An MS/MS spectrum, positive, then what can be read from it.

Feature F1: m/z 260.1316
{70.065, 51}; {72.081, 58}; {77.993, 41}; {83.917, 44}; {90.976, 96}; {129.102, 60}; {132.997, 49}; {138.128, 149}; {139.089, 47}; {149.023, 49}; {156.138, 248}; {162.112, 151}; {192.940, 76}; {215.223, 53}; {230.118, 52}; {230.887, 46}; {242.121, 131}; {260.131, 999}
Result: Losses from the precursor: H2O to 242.121. Ranked ion formulas (unconfirmed): C12H22NO3S+ 0.70. If right, neutral C12H21NO3S, [M+H]+. If C12H22NO3S+: fragment formulas: 242.121 C12H20NO2S+, 162.112 C7H16NO3+, 156.138 C9H18NO+, 138.128 C9H16N+, 72.081 C4H10N+, 70.065 C4H8N+. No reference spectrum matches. RT 2.2 min.

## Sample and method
Source: Mus sp.
Mass spectrometer: Q Exactive
Run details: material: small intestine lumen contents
Title: Mice GI lumen contents
Repository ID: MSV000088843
